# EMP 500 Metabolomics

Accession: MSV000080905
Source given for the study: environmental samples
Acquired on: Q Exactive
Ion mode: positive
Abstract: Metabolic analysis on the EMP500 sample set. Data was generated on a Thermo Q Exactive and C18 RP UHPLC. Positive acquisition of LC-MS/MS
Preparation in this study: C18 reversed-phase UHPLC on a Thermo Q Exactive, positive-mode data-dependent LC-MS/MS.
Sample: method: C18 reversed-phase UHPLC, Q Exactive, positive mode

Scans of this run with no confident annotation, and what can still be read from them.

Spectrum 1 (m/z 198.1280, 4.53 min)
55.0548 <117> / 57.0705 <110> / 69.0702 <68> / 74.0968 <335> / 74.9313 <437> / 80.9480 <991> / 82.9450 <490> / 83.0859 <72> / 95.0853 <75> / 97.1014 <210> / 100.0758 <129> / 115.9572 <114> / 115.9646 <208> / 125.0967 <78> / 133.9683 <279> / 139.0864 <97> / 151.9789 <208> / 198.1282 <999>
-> Fragments with one fitting formula: 74.0968 C4H12N+.

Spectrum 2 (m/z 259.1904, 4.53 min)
55.0548 <127> [C4H7+] / 67.0547 <63> [C5H7+] / 69.0339 <49> [C4H5O+] / 79.0546 <57> [C6H7+] / 83.0858 <185> [C6H11+] / 93.0700 <60> [C7H9+] / 97.1014 <639> [C7H13+] / 107.0857 <241> [C8H11+] / 125.0964 <999> [C8H13O+] / 126.0997 <47> / 135.0806 <226> [C9H11O+] / 143.1070 <88> [C8H15O2+] / 153.0913 <214> / 157.1227 <55> [C9H17O2+] / 171.1019 <125> [C9H15O3+] / 189.1125 <432> [C9H17O4+] / 203.1281 <459> [C10H19O4+] / 245.1750 <143> [C13H25O4+]
-> C14H27O4+; most likely C14H26O4 as [M+H]+. No structure assigned. Class: Fatty Acyls. Estimated probability 0.90.
Ranked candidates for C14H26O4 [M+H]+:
  9-(3-methylbutoxy)-9-oxononanoic acid, CC(C)CCOC(=O)CCCCCCCC(=O)O, p=0.33
  9-oxo-9-pentoxynonanoic acid, CCCCCOC(=O)CCCCCCCC(=O)O, p=0.14
  8-hexanoyloxyoctanoic acid, CCCCCC(=O)OCCCCCCCC(=O)O (in silico), p=0.04
  not listed, p=0.49

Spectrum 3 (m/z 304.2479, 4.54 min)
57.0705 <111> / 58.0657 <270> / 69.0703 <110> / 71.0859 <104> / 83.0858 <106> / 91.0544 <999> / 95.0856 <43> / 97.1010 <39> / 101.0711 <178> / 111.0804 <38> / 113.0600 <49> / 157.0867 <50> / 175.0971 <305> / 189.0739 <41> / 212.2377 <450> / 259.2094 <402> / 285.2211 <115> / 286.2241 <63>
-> Fragments with one fitting formula: 101.0711 C4H9N2O+, 91.0544 C7H7+, 83.0858 C6H11+, 71.0859 C5H11+, 69.0703 C5H9+, 58.0657 C3H8N+, 57.0705 C4H9+. Commonly read as 91.0544 (benzyl or tropylium), though other structures fit.

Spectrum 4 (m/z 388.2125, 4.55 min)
64.0840 <35> / 69.0703 <42> [C5H9+] / 80.0215 <38> / 80.9480 <166> / 82.9449 <54> / 105.0334 <277> [C7H5O+] / 139.0759 <55> [C8H11O2+] / 145.8669 <35> / 148.9117 <36> / 149.8685 <41> / 159.1171 <41> [C12H15+] / 163.0755 <999> [C10H11O2+] / 164.0791 <33> / 199.0959 <39> / 236.2504 <35> / 239.2720 <39> / 241.0559 <35> / 331.1873 <54>
-> Ion formula C22H30NO5+; adduct and structure open. A better scan would help confirm this. Estimated probability 0.98.

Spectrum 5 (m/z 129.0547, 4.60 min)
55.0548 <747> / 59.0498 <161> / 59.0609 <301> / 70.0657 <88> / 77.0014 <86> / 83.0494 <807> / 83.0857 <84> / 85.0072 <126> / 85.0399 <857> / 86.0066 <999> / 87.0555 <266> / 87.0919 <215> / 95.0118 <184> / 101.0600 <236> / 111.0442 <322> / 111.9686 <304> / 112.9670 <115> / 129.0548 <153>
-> Ion formula C6H9O3+; adduct and structure open. A better scan would help confirm this. Much of the strong signal is not assigned to this ion.

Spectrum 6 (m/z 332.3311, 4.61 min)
57.0704 <15> / 58.0657 <161> [C3H8N+] / 74.0968 <63> [C4H12N+] / 80.9481 <18> / 91.0545 <269> [C7H7+] / 117.0702 <32> / 119.0858 <999> [C9H11+] / 120.0892 <48> / 121.0650 <12> / 149.0603 <33> / 167.0707 <15> / 185.0820 <33> / 197.1172 <32> / 212.2378 <174> [C14H30N+] / 240.2690 <135> [C16H34N+] / 241.1437 <19> / 291.2295 <54> / 332.3317 <902> [C23H42N+ (precursor)]
-> Ion formula probably C23H42N+. Estimated probability 0.79.
Ranked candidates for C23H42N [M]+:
  dodecyl-[(4-ethylphenyl)methyl]-dimethylazanium, CCCCCCCCCCCC[N+](C)(C)Cc1ccc(CC)cc1, p=0.27
  Benzyl-dimethyl-tetradecylammonium, CCCCCCCCCCCCCC[N+](C)(C)Cc1ccccc1, p=0.08
  dodecyl-dimethyl-(1-phenylpropan-2-yl)azanium, CCCCCCCCCCCC[N+](C)(C)C(C)Cc1ccccc1, p=0.06
  not listed, p=0.59

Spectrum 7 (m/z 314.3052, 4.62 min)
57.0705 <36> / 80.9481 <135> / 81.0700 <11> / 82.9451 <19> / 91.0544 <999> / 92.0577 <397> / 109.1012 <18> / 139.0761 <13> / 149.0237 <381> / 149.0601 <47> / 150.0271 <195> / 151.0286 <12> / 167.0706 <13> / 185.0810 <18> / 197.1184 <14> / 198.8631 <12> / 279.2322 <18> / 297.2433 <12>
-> Ion formula C19H40NO2+; adduct and structure open. A better scan would help confirm this. Much of the strong signal is not assigned to this ion.

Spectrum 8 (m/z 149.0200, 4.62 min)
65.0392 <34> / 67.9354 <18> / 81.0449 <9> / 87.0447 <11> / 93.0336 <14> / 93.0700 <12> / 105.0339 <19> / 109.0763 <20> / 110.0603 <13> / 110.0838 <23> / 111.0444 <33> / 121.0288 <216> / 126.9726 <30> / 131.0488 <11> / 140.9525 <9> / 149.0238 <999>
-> Fragments with one fitting formula: 65.0392 C5H5+.

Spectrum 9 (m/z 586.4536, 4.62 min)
57.0705 <183> [C4H9+] / 71.0860 <174> [C5H11+] / 73.0654 <64> [C4H9O+] / 80.9482 <14> / 85.1014 <184> [C6H13+] / 87.0445 <57> [C4H7O2+] / 89.0599 <999> [C4H9O2+] / 97.1012 <14> / 107.0706 <19> / 117.0915 <24> / 133.0862 <532> [C6H13O3+] / 155.1797 <20> / 177.1124 <159> [C8H17O4+] / 221.1393 <18> / 243.2332 <17> / 415.2554 <17> / 447.3481 <22> / 569.4327 <38>
-> Tentatively CCCCCCCCCCCOCCOCCOCCOCCOCCOCCOCCOCCOCCO or a related isomer (C29H60O10, [M+NH4]+). Class: Organooxygen compounds. Estimated probability 0.62.
Ranked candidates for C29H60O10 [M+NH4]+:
  CCCCCCCCCCCOCCOCCOCCOCCOCCOCCOCCOCCOCCO, p=0.62
  not listed, p=0.38

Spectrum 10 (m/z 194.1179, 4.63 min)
58.0657 <165> [C3H8N+] / 89.0599 <15> / 95.0493 <10> / 107.0492 <24> [C7H7O+] / 135.0443 <522> [C8H7O2+] / 136.0474 <24> / 167.0710 <11> / 194.1178 <999> [C11H16NO2+ (precursor)]
-> C11H16NO2+; most likely C11H16NO2 as [M]+. No structure assigned. Estimated probability 0.88.
Ranked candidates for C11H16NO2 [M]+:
  (4-carboxyphenyl)methyl-trimethylazanium, C[N+](C)(C)Cc1ccc(C(=O)O)cc1, p=0.57
  (3-carboxyphenyl)methyl-trimethylazanium, C[N+](C)(C)Cc1cccc(C(=O)O)c1, p=0.06
  not listed, p=0.37

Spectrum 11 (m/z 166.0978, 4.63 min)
59.0610 <29> / 83.0606 <75> [C4H7N2+] / 84.0446 <37> / 84.9599 <479> / 102.9704 <100> / 107.0606 <64> [C6H7N2+] / 120.9809 <40> / 124.0872 <999> [C6H10N3+] / 125.0713 <81> [C6H9N2O+] / 125.0826 <107> / 125.0908 <24> / 125.9866 <21> / 142.9673 <38> / 148.0872 <95> [C8H10N3+] / 149.0239 <20> / 149.0714 <58> [C8H9N2O+] / 150.0666 <32> / 166.0979 <412> [C8H12N3O+ (precursor)]
-> Ion formula probably C8H12N3O+. Estimated probability 0.68.
Ranked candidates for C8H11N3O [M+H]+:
  N-(4,6-dimethylpyrimidin-2-yl)acetamide, CC(=O)Nc1nc(C)cc(C)n1, p=0.04
  1-(4,6-dimethyl-1,3,5-triazin-2-yl)propan-2-one, CC(=O)Cc1nc(C)nc(C)n1, p=0.03
  N-(2,6-dimethylpyrimidin-4-yl)acetamide, CC(=O)Nc1cc(C)nc(C)n1 (in silico), p=0.03
  not listed, p=0.90

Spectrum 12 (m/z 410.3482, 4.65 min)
57.0705 <234> [C4H9+] / 71.0860 <205> [C5H11+] / 73.0651 <27> / 85.1014 <174> [C6H13+] / 89.0599 <999> / 97.1014 <21> / 99.1169 <33> / 101.0711 <23> / 107.0706 <24> / 133.0862 <537> / 151.0970 <50> [C6H15O4+] / 177.1125 <90> / 195.1234 <34> / 239.1494 <312> [C10H23O6+] / 243.2334 <27> / 256.9302 <35> / 274.9412 <19> / 393.3221 <137> [C21H45O6+]
-> Tentatively 2-[2-[2-[2-(2-undecoxyethoxy)ethoxy]ethoxy]ethoxy]ethanol, CCCCCCCCCCCOCCOCCOCCOCCOCCO or a related isomer (C21H44O6, [M+NH4]+). Class: Organooxygen compounds. Estimated probability 0.57.
Ranked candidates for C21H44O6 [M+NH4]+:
  2-[2-[2-[2-(2-undecoxyethoxy)ethoxy]ethoxy]ethoxy]ethanol, CCCCCCCCCCCOCCOCCOCCOCCOCCO, p=0.57
  CC(C)CCCCCCCCOCCOCCOCCOCCOCCO, p=0.06
  CCCCCCCC(C)CCOCCOCCOCCOCCOCCO, p=0.05
  CCC(C)CCCCCCCOCCOCCOCCOCCOCCO, p=0.05
  not listed, p=0.27

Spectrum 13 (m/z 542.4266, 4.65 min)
57.0705 <223> [C4H9+] / 71.0860 <164> [C5H11+] / 73.0655 <29> / 80.9487 <34> / 85.1013 <151> [C6H13+] / 87.0448 <74> [C4H7O2+] / 89.0599 <999> [C4H9O2+] / 99.1175 <25> / 133.0862 <561> [C6H13O3+] / 177.1125 <158> [C8H17O4+] / 221.1392 <22> / 243.2327 <27> / 287.2592 <29> / 349.1987 <18> / 371.2310 <83> / 374.9404 <16> / 520.5827 <18> / 525.4099 <20>
-> Tentatively CCCCCCCCCCCOCCOCCOCCOCCOCCOCCOCCOCCO or a related isomer (C27H56O9, [M+NH4]+). Class: Organooxygen compounds. Estimated probability 0.60.
Ranked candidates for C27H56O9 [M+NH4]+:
  CCCCCCCCCCCOCCOCCOCCOCCOCCOCCOCCOCCO, p=0.60
  not listed, p=0.40

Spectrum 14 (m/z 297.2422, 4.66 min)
55.0548 <117> [C4H7+] / 67.0547 <443> [C5H7+] / 69.0704 <157> [C5H9+] / 71.0860 <128> [C5H11+] / 81.0702 <762> [C6H9+] / 83.0857 <149> [C6H11+] / 85.1015 <129> [C6H13+] / 93.0701 <130> [C7H9+] / 95.0857 <999> [C7H11+] / 97.1014 <145> [C7H13+] / 107.0858 <121> [C8H11+] / 109.1014 <742> [C8H13+] / 121.1016 <170> [C9H13+] / 123.1170 <260> [C9H15+] / 125.0964 <137> [C8H13O+] / 135.1172 <130> [C10H15+] / 279.2317 <432> [C18H31O2+] / 283.0304 <166>
-> Tentatively the lipid FA 18:1;O2 (C18H34O4, [M+H-H2O]+). Estimated probability 0.54.

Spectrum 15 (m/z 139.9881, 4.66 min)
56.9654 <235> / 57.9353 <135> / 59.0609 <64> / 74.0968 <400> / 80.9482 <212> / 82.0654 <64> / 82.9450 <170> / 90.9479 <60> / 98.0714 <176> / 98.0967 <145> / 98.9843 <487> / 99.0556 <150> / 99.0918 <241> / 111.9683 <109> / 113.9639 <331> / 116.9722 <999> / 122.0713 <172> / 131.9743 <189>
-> Likely inorganic or metal-containing ion. A better scan would help confirm this. Estimated probability 0.78.

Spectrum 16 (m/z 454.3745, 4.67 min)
57.0705 <256> [C4H9+] / 59.0497 <32> / 71.0860 <221> [C5H11+] / 73.0653 <35> / 85.1014 <181> [C6H13+] / 87.0444 <37> / 89.0599 <999> [C4H9O2+] / 97.1013 <37> / 99.1171 <26> / 117.0912 <36> / 133.0862 <503> [C6H13O3+] / 155.1797 <26> / 177.1125 <145> [C8H17O4+] / 239.1493 <27> / 243.2324 <48> [C15H31O2+] / 283.1750 <180> [C12H27O7+] / 437.3483 <126> [C23H49O7+] / 447.3486 <30>
-> Tentatively CCCCCCCCCCCOCCOCCOCCOCCOCCOCCO or a related isomer (C23H48O7, [M+NH4]+). Class: Organooxygen compounds. Estimated probability 0.67.
Ranked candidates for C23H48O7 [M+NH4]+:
  CCCCCCCCCCCOCCOCCOCCOCCOCCOCCO, p=0.67
  not listed, p=0.33

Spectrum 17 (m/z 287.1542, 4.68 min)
168.0812 <14> / 180.0811 <999> [C13H10N+] / 181.0889 <651> [C13H11N+•] / 182.0926 <44> / 195.0919 <38> / 287.1543 <182> [C20H19N2+ (precursor)]
-> C20H19N2+; most likely C20H18N2 as [M+H]+. No structure assigned. Estimated probability 0.72.

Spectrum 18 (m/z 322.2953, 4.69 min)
57.0705 <276> [C4H9+] / 71.0860 <210> [C5H11+] / 80.9481 <115> / 83.0859 <12> / 85.1014 <145> [C6H13+] / 89.0599 <999> / 90.0632 <16> / 97.1013 <28> / 99.1170 <14> / 107.0703 <71> [C4H11O3+] / 109.1015 <24> / 133.0862 <224> / 151.0969 <777> [C6H15O4+] / 152.1005 <12> / 243.2324 <11> / 305.2699 <127> [C17H37O4+]
-> Likely 2-[2-(2-undecoxyethoxy)ethoxy]ethanol, CCCCCCCCCCCOCCOCCOCCO or a close isomer (C17H36O4, [M+NH4]+). Estimated probability 0.72.
Ranked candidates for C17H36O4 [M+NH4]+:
  2-[2-(2-undecoxyethoxy)ethoxy]ethanol, CCCCCCCCCCCOCCOCCOCCO, p=0.72
  not listed, p=0.28

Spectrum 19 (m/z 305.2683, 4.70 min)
57.0704 <312> [C4H9+] / 58.0657 <185> / 69.0704 <45> [C5H9+] / 71.0859 <277> [C5H11+] / 80.9480 <460> / 83.0861 <43> [C6H11+] / 85.1015 <211> [C6H13+] / 89.0599 <999> / 91.0543 <587> [C7H7+] / 95.0857 <47> [C7H11+] / 119.0860 <52> [C9H11+] / 133.0861 <204> / 151.0969 <374> [C6H15O4+] / 175.0582 <73> / 189.0730 <67> / 203.0891 <81> / 212.2366 <256> / 217.1054 <48>
-> Tentatively 2-[2-(2-undecoxyethoxy)ethoxy]ethanol, CCCCCCCCCCCOCCOCCOCCO or a related isomer (C17H36O4, [M+H]+). Estimated probability 0.63.
Ranked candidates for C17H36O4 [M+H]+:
  2-[2-(2-undecoxyethoxy)ethoxy]ethanol, CCCCCCCCCCCOCCOCCOCCO, p=0.63
  not listed, p=0.37

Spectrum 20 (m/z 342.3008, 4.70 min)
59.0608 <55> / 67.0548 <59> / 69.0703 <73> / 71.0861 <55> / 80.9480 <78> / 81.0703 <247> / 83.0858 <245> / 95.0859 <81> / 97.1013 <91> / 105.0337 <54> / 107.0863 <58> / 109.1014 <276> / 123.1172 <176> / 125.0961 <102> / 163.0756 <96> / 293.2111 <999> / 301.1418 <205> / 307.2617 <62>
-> C20H40NO3+; most likely C20H36O3 as [M+NH4]+. No structure assigned.

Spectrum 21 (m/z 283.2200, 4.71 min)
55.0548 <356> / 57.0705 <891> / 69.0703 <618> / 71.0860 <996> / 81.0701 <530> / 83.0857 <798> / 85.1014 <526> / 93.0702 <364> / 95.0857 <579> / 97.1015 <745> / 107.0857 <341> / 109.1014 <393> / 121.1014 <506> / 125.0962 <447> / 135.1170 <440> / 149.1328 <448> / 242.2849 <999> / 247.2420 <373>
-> Fragments with one fitting formula: 149.1328 C11H17+, 135.1170 C10H15+, 121.1014 C9H13+, 109.1014 C8H13+, 107.0857 C8H11+, 97.1015 C7H13+, 95.0857 C7H11+, 93.0702 C7H9+, 85.1014 C6H13+, 83.0857 C6H11+, 81.0701 C6H9+, 71.0860 C5H11+, 69.0703 C5H9+, 57.0705 C4H9+, 55.0548 C4H7+.

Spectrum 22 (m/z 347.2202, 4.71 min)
57.0705 <35> [C4H9+] / 69.0704 <28> [C5H9+] / 80.9481 <35> / 81.0702 <27> [C6H9+] / 86.0612 <24> / 91.9930 <21> / 95.0861 <26> [C7H11+] / 107.0856 <27> [C8H11+] / 109.1016 <29> [C8H13+] / 119.0867 <22> / 141.0547 <22> [C7H9O3+] / 145.1028 <27> / 154.8035 <22> / 159.1180 <25> [C12H15+] / 244.1957 <22> / 315.1963 <322> [C20H27O3+] / 316.1970 <49> / 347.2202 <999> [C21H31O4+ (precursor)]
-> C21H31O4+; most likely C21H30O4 as [M+H]+. No structure assigned. A better scan would help confirm this. Estimated probability 0.80.

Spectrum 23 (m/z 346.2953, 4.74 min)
55.0548 <177> [C4H7+] / 57.0705 <708> [C4H9+] / 69.0702 <185> [C5H9+] / 71.0860 <270> [C5H11+] / 95.0858 <160> [C7H11+] / 101.0600 <989> [C5H9O2+] / 109.1014 <145> [C8H13+] / 111.0443 <841> [C6H7O2+] / 129.0547 <999> [C6H9O3+] / 135.0812 <189> [C9H11O+] / 147.0655 <800> [C6H11O4+] / 181.0870 <180> / 233.0767 <894> / 273.1484 <989> / 291.1584 <496> / 301.2149 <452> / 327.2541 <165> / 329.2127 <769>
-> Ion formula probably C19H40NO4+. Estimated probability 0.80.
Ranked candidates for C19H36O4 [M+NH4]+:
  6-oxo-6-tridecoxyhexanoic acid, CCCCCCCCCCCCCOC(=O)CCCCC(=O)O, p=0.19
  6-(11-methyldodecoxy)-6-oxohexanoic acid, CC(C)CCCCCCCCCCOC(=O)CCCCC(=O)O, p=0.06
  not listed, p=0.75

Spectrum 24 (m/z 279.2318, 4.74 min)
55.0184 <410> [C3H3O+] / 57.0704 <311> [C4H9+] / 67.0547 <668> [C5H7+] / 69.0703 <999> [C5H9+] / 79.0545 <306> [C6H7+] / 81.0702 <912> [C6H9+] / 83.0858 <589> [C6H11+] / 93.0700 <573> [C7H9+] / 95.0857 <933> [C7H11+] / 107.0857 <510> [C8H11+] / 109.1014 <551> [C8H13+] / 121.1013 <504> [C9H13+] / 123.1170 <263> [C9H15+] / 135.1170 <599> [C10H15+] / 149.0236 <914> / 153.1277 <976> [C10H17O+] / 261.2213 <299> [C18H29O+] / 279.2307 <460> [C18H31O2+ (precursor)]
-> Ion formula C18H31O2+; adduct and structure open. Class: Fatty Acyls. Estimated probability 1.00.

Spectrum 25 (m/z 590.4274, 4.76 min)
57.0704 <192> [C4H9+] / 71.0860 <340> [C5H11+] / 85.1014 <230> [C6H13+] / 87.0443 <143> [C4H7O2+] / 89.0599 <999> / 121.0650 <247> [C8H9O+] / 131.0708 <38> / 133.0862 <709> / 135.0809 <37> / 147.0807 <101> [C10H11O+] / 149.0965 <36> / 165.0913 <173> [C10H13O2+] / 177.1127 <182> / 209.1180 <40> [C12H17O3+] / 247.2061 <190> [C17H27O+] / 291.2316 <341> [C19H31O2+] / 447.3491 <37> / 573.4005 <81> [C31H57O9+]
-> Tentatively CCCCCCCCCc1ccc(OCCOCCOCCOCCOCCOCCOCCOCCO)cc1 or a related isomer (C31H56O9, [M+NH4]+). Class: Phenol ethers. Estimated probability 0.52.
Ranked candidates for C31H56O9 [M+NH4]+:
  CCCCCCCCCc1ccc(OCCOCCOCCOCCOCCOCCOCCOCCO)cc1, p=0.30
  CCCCCCC(C)(C)c1ccc(OCCOCCOCCOCCOCCOCCOCCOCCO)cc1, p=0.20
  not listed, p=0.50
